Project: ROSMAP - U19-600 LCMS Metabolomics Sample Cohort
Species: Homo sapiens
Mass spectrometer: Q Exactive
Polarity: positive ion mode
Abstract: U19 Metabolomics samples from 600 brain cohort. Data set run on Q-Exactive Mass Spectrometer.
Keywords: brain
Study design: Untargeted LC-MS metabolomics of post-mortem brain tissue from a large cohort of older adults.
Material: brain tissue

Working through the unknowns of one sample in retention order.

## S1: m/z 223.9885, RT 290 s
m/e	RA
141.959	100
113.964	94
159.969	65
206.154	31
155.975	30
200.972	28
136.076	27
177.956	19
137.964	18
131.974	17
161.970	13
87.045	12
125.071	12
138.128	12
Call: Reads as inorganic or metal-containing ion. Estimated probability 0.80.

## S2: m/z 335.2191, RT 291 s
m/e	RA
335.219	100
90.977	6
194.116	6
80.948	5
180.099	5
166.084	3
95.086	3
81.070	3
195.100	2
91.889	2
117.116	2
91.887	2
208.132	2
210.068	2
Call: Composition C18H32NaO4+; not identified further. This scan alone may not settle the call.

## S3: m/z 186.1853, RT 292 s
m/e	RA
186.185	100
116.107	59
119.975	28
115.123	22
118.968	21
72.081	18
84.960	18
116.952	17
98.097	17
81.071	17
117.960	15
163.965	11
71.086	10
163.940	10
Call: C11H24NO+; most likely C11H23NO as [M+H]+. No structure assigned.

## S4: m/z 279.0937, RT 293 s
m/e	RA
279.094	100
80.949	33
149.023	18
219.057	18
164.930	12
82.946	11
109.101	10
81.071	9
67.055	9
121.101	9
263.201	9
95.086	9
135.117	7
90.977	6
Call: Tentative composition C18H16OP+. This scan alone may not settle the call.

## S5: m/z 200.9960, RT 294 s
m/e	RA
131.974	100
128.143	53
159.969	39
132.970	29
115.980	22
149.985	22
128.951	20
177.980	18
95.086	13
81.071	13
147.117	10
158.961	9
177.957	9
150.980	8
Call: Reads as inorganic or metal-containing ion. Estimated probability 0.80.

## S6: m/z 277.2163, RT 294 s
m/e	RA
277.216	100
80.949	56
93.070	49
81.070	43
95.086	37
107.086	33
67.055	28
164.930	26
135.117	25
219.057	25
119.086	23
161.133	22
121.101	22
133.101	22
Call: Composition C18H29O2+; not identified further. Possibly formed in the source. Estimated probability 1.00.
Peak assignments: 67.055 = C5H7+ | 81.070 = C6H9+ (loss of C12H20O2) | 93.070 = C7H9+ (loss of C11H20O2) | 95.086 = C7H11+ (loss of C11H18O2) | 107.086 = C8H11+ (loss of C10H18O2) | 119.086 = C9H11+ (loss of C9H18O2) | 121.101 = C9H13+ (loss of C9H16O2) | 133.101 = C10H13+ (loss of C8H16O2) | 135.117 = C10H15+ (loss of C8H14O2) | 161.133 = C12H17+ (loss of C6H12O2) | 277.216 = C18H29O2+ (precursor)

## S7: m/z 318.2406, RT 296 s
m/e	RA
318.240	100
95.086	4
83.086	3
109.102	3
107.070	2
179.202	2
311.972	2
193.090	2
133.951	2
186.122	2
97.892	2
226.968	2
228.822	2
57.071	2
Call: Composition C18H33NNaO2+; not identified further. This ion alone may not settle the call.

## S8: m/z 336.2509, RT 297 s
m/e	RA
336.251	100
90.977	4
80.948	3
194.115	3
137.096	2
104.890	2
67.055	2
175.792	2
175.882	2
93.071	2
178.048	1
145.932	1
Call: Tentative composition C18H35NNaO3+. This scan alone may not settle the call.
